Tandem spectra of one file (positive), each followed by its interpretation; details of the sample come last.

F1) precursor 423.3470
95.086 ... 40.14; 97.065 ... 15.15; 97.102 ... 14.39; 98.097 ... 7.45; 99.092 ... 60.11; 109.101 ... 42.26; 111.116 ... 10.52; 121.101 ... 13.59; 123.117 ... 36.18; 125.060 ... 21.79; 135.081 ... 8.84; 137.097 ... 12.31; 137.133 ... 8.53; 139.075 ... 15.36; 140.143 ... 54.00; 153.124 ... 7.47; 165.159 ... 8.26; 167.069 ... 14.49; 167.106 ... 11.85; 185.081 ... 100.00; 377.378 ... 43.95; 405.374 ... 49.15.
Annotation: Small ions: 140.143 C9H18N+, 137.133 C10H17+, 137.097 C9H13O+, 123.117 C9H15+, 111.116 C8H15+, 109.101 C8H13+, 99.092 C5H11N2+, 98.097 C6H12N+, 97.102 C7H13+, 95.086 C7H11+. No confident formula. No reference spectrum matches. Eluted at 33.3 min.

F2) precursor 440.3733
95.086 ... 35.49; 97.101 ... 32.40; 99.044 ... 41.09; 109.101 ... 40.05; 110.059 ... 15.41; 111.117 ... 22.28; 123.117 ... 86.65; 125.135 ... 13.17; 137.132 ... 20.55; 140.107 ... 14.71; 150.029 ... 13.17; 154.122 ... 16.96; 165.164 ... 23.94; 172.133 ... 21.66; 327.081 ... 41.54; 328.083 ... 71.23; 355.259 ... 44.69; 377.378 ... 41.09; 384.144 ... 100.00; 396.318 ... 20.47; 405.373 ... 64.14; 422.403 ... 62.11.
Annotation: Tentative composition C26H50NO4+. Eluted at 33.4 min.

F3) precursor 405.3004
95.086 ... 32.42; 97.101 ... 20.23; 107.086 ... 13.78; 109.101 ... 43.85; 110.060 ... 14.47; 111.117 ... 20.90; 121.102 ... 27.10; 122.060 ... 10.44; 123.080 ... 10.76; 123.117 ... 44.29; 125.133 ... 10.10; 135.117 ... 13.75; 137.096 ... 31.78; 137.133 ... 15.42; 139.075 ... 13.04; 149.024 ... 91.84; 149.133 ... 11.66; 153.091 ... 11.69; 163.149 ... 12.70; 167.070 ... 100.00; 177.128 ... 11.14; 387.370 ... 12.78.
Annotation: Tentative composition C25H41O4+. This scan alone may not settle the call. Eluted at 33.7 min.
Annotated peaks: 177.128 C12H17O+; 167.070 C9H11O3+; 163.149 C12H19+; 153.091 C9H13O2+; 149.133 C11H17+; 149.024 C8H5O3+; 139.075 C8H11O2+; 137.133 C10H17+; 137.096 C9H13O+; 135.117 C10H15+; 125.133 C9H17+; 123.117 C9H15+; 123.080 C8H11O+; 121.102 C9H13+; 111.117 C8H15+; 109.101 C8H13+; 107.086 C8H11+; 97.101 C7H13+; 95.086 C7H11+

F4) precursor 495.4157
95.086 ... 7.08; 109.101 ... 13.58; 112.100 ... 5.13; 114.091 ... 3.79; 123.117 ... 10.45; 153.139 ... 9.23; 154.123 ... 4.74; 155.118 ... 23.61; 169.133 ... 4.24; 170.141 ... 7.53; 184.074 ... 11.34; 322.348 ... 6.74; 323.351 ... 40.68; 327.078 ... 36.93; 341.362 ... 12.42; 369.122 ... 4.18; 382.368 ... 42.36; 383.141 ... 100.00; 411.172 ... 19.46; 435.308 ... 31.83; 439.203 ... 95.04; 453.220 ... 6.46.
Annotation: Small ions: 153.139 C9H17N2+, 123.117 C9H15+, 109.101 C8H13+, 95.086 C7H11+. No confident formula. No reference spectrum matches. Eluted at 33.8 min.

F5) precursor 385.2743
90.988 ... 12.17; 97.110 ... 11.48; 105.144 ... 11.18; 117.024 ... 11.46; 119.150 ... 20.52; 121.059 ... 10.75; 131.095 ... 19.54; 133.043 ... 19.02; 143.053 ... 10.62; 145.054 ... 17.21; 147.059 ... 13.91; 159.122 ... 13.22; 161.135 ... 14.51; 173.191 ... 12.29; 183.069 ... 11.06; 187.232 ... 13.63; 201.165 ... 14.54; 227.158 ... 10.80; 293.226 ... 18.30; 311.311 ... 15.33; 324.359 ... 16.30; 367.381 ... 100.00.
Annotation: Ion formula C25H37O3+; adduct and structure open. This scan alone may not settle the call. Eluted at 33.9 min.

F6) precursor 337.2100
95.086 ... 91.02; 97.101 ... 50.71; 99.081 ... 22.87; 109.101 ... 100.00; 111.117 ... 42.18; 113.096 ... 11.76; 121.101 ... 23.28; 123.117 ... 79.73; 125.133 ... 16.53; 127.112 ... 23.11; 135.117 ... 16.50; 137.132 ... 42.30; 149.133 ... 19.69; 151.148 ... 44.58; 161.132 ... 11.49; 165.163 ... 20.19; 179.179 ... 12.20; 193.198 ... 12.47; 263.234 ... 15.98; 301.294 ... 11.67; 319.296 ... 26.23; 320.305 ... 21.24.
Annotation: Small ions: 161.132 C12H17+, 151.148 C11H19+, 149.133 C11H17+, 137.132 C10H17+, 135.117 C10H15+, 125.133 C9H17+, 123.117 C9H15+, 121.101 C9H13+, 111.117 C8H15+, 109.101 C8H13+, 97.101 C7H13+, 95.086 C7H11+. Candidate ion formulas, none certain: C18H29N2O4+, score 0.09. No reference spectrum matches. Eluted at 34.2 min.

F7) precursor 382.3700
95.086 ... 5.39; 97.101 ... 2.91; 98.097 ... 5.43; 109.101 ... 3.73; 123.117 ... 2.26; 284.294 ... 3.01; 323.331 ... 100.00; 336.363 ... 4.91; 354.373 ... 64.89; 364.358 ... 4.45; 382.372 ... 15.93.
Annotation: Candidate ion formulas, none certain: C24H48NO2+, score 0.81. If right, neutral C24H47NO2, [M+H]+. If C24H48NO2+: fragment formulas: 364.358 C24H46NO+, 354.373 C23H48NO+, 336.363 C23H46N+, 323.331 C22H43O+, 98.097 C6H12N+, 95.086 C7H11+. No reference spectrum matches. Eluted at 34.3 min.

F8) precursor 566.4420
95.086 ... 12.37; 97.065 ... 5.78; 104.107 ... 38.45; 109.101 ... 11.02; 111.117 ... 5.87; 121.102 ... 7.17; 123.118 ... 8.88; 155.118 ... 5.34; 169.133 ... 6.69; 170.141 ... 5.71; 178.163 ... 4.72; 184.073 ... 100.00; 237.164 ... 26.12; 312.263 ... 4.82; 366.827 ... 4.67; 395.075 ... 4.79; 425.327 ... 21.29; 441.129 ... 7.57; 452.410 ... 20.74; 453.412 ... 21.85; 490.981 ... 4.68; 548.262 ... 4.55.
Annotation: Small ions: 123.118 C9H15+, 121.102 C9H13+, 111.117 C8H15+, 109.101 C8H13+, 104.107 C5H14NO+, 95.086 C7H11+. Often a marker: 104.107 (choline); isomers are possible. No confident formula. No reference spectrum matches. Eluted at 34.4 min.

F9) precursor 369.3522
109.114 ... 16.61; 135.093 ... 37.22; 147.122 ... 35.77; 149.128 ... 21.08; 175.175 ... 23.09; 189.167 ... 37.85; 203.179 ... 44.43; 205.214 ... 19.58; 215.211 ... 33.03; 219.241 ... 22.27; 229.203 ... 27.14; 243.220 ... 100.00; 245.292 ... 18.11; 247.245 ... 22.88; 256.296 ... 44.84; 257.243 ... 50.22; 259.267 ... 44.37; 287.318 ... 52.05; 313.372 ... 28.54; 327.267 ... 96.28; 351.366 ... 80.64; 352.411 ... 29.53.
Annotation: Ion formula C27H45+; adduct and structure open. This scan alone may not settle the call. Much of the strong signal is not assigned to this ion. Eluted at 34.4 min.

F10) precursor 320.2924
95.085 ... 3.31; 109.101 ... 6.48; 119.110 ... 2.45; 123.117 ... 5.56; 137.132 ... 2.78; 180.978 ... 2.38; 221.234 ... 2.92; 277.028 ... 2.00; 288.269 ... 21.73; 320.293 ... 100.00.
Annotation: Losses from the precursor: CH4O to 288.269. Small ions: 123.117 C9H15+, 109.101 C8H13+. Candidate ion formulas, none certain: C21H38NO+, score 0.47. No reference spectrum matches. Eluted at 34.5 min.

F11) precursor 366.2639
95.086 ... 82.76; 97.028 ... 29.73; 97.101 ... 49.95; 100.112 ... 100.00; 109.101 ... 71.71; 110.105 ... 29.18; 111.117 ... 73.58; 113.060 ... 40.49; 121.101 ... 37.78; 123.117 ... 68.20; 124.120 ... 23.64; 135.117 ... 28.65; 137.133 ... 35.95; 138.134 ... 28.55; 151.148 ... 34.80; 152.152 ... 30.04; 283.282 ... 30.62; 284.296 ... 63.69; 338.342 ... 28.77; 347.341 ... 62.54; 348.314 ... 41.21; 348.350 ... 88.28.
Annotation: Tentative composition C21H36NO4+. Eluted at 34.8 min.
Annotated peaks: 151.148 C11H19+; 137.133 C10H17+; 135.117 C10H15+; 123.117 C9H15+; 121.101 C9H13+; 113.060 C6H9O2+; 111.117 C8H15+; 109.101 C8H13+; 100.112 C6H14N+; 97.101 C7H13+; 97.028 C5H5O2+; 95.086 C7H11+

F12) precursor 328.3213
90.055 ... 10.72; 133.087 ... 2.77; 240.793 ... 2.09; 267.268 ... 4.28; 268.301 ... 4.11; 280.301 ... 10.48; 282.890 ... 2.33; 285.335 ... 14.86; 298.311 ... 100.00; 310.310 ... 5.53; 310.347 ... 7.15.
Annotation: Ion C20H42NO2+, likely [M+H]+ of C20H41NO2; structure open. Eluted at 35.0 min.
Annotated peaks: 310.310 C20H40NO+; 298.311 C19H40NO+; 280.301 C19H38N+; 268.301 C18H38N+; 267.268 C18H35O+; 90.055 C3H8NO2+
Possible structures for C20H41NO2 [M+H]+ (probability): NAE 18:0, CCCCCCCCCCCCCCCCCC(=O)NCCO: 46%; N,N-Dimethylsphingosine, CCCCCCCCCCCCCC=CC(O)C(CO)N(C)C: 3%; something else: 51%

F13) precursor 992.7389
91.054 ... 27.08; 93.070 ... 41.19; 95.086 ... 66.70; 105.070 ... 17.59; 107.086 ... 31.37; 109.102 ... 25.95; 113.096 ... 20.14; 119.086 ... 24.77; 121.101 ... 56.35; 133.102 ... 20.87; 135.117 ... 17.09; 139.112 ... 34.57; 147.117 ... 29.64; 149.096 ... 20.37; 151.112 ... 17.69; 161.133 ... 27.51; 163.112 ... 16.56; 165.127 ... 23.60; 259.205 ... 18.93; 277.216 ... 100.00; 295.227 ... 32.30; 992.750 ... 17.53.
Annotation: Tentative composition C57H102NO12+. Eluted at 35.2 min.
Annotated peaks: 992.750 C57H102NO12+ (precursor); 295.227 C18H31O3+; 277.216 C18H29O2+; 259.205 C18H27O+; 165.127 C11H17O+; 163.112 C11H15O+; 161.133 C12H17+; 151.112 C10H15O+; 149.096 C10H13O+; 147.117 C11H15+; 139.112 C9H15O+; 135.117 C10H15+; 133.102 C10H13+; 121.101 C9H13+; 119.086 C9H11+; 113.096 C7H13O+; 109.102 C8H13+; 107.086 C8H11+; 105.070 C8H9+; 95.086 C7H11+; 93.070 C7H9+; 91.054 C7H7+

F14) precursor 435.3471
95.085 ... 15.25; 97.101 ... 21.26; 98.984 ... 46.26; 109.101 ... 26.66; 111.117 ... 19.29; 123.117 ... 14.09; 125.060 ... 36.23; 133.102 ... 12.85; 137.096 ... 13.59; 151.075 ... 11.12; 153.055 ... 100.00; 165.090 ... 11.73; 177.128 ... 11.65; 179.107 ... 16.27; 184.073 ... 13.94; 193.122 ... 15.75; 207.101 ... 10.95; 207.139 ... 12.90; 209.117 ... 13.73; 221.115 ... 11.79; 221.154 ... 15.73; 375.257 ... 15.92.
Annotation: Small ions: 133.102 C10H13+, 123.117 C9H15+, 111.117 C8H15+, 109.101 C8H13+, 97.101 C7H13+. No confident formula. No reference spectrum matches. Eluted at 35.2 min.

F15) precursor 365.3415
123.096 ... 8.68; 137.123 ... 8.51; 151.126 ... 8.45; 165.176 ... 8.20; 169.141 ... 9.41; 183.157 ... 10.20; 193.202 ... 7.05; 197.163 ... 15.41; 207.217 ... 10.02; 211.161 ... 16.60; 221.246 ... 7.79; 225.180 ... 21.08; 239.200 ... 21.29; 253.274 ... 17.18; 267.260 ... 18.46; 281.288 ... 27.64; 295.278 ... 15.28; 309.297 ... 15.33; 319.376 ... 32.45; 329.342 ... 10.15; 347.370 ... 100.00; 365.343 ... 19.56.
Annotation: Ion formula C24H45O2+; adduct and structure open. This scan alone may not settle the call. Much of the strong signal is not assigned to this ion. Eluted at 35.3 min.

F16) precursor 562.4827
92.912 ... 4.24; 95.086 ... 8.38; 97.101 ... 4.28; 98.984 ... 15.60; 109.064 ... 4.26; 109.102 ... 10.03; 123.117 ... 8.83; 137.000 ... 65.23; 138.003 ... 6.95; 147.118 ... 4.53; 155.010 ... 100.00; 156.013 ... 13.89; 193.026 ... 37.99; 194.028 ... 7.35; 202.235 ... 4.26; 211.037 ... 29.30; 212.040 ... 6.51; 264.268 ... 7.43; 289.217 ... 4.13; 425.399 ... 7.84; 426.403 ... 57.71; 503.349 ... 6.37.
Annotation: Small ions: 123.117 C9H15+, 109.102 C8H13+, 95.086 C7H11+. No confident formula. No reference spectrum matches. Eluted at 35.5 min.

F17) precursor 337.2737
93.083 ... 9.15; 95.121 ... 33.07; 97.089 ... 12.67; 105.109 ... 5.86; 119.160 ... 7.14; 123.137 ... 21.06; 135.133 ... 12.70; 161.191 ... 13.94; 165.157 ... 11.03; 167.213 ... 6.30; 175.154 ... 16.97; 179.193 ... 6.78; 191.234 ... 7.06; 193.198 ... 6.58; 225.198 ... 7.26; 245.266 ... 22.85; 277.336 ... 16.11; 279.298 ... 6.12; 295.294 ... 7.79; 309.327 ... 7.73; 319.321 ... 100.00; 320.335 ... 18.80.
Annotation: Ion formula C21H37O3+; adduct and structure open. This scan alone may not settle the call. Much of the strong signal is not assigned to this ion. Eluted at 35.5 min.

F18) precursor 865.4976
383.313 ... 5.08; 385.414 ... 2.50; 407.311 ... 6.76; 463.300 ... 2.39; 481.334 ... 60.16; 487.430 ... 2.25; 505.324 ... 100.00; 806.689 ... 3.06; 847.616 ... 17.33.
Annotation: Tentative composition C48H75NaO10P+. Eluted at 35.5 min.

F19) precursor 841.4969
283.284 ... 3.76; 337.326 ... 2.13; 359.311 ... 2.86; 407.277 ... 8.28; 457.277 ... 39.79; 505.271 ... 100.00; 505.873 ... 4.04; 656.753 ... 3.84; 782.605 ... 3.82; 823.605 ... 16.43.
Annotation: Tentative composition C46H75NaO10P+. Eluted at 35.7 min.

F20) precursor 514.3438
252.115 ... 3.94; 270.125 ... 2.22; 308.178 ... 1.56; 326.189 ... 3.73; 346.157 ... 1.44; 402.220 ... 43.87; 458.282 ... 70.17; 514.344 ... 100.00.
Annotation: Tentative composition C31H49NO3P+. Another ion of the same compound would help confirm this. Eluted at 35.8 min.
Annotated peaks: 514.344 C31H49NO3P+ (precursor); 458.282 C27H41NO3P+; 402.220 C23H33NO3P+; 326.189 C17H29NO3P+

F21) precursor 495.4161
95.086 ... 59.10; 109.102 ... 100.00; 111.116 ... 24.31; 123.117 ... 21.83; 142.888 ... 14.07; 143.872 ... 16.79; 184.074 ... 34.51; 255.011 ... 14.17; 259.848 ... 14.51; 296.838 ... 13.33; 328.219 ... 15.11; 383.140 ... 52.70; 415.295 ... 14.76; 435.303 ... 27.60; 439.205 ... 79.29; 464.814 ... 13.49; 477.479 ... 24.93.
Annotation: Small ions: 123.117 C9H15+, 111.116 C8H15+, 109.102 C8H13+, 95.086 C7H11+. No confident formula. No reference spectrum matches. Eluted at 35.8 min.

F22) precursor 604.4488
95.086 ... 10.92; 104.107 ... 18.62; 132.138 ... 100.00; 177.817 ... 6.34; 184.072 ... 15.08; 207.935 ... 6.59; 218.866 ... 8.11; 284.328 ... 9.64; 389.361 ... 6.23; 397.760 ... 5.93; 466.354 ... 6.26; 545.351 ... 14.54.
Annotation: Small ions: 132.138 C7H18NO+, 104.107 C5H14NO+, 95.086 C7H11+. Often a marker: 104.107 (choline); isomers are possible. No confident formula. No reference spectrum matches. Eluted at 36.0 min.

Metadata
Organism: Mus musculus; MERS coronavirus
Mass spectrometer: LTQ Orbitrap Velos
Sample metadata: material: lung; method: lipidomics LC-MS/MS positive mode, LTQ Orbitrap Velos, HSS T3; time: day 2; strain: C57BL/6J-hDPP4; treatment: icMERS-CoV MA1 infection, 5x10^4 pfu; dose: 5x10^4 pfu
Study: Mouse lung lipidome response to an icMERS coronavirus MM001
